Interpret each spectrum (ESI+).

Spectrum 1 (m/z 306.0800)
strong (>30%): 174.0387 [C5H5N5NaO+]
medium (5-30%): 127.0388 [C6H7O3+] 85.0285 [C4H5O2+] 306.0802 [C10H13N5NaO5+ precursor] 103.0389 [C4H7O3+] 164.0818 [C8H10N3O+] 175.0227 [C5H4N4NaO2+] 97.0283 [C5H5O2+] 174.9899 132.1020
Annotation?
Ion formula probably C10H13N5NaO5+. RT = 0.4 min.
Structure candidates for C10H13N5O5 [M+Na]+, most likely first: Guanosine, Nc1nc2c(ncn2C2OC(CO)C(O)C2O)c(=O)[nH]1: 34%; other: 66%

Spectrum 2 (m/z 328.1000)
strong (>30%): 328.1010 [C12H19NNaO8+ precursor]
medium (5-30%): 268.0785 [C10H15NNaO6+ (loss of C2H4O2)] 167.0343 [C8H7O4+] 250.0687 [C10H13NNaO5+ (loss of C2H6O3)] 140.0687 [C5H11NNaO2+] 99.0439 [C5H7O2+]
weak (<5%): 167.0687 [C7H12NaO3+] 277.1185 89.0598 [C4H9O2+] 246.0988
Annotation?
Ion formula probably C12H19NNaO8+. RT = 0.8 min

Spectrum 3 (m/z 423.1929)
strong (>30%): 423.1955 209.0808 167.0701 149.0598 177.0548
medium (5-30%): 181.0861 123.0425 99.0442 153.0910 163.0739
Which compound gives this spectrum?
By mass alone: 99.0442 C5H7O2+. No confident formula. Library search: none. RT = 2.3 min

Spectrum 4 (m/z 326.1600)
strong (>30%): 149.0598 [C9H9O2+]
medium (5-30%): 143.0703 [C7H11O3+] 99.0440 [C5H7O2+] 150.0631 125.0961 95.0855 [C7H11+] 291.1949 107.0855 [C8H11+] 71.0494 [C4H7O+] 93.0699 [C7H9+]
Which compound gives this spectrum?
Ion formula probably C16H24NO6+. Another ion of the same compound would help confirm this. RT = 3.1 min

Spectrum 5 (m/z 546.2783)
strong (>30%): 207.9982 [C3H8NNaO6P+] 120.9661
medium (5-30%): 339.2896 [C21H39O3+] 184.0733 110.0212 [C3H5NNaO2+] 95.0855 [C7H11+] 69.0702 [C5H9+] 83.0856 [C6H11+] 81.0700 [C6H9+] 97.1012 [C7H13+]
Best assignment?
Probably LPS 18:1, C24H46NO9P, as [M+Na]+. RT = 4.0 min

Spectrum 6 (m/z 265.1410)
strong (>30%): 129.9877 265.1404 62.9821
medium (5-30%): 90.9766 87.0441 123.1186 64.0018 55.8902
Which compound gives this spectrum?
Likely inorganic or metal-containing ion. RT = 6.6 min

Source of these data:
Organism: Homo sapiens
Mass spectrometer: Q Exactive
This injection: time: day 6; method: C18 reverse phase, positive ESI, Q Exactive; extract: ethanol-water (9:1); material: oral cavity swab
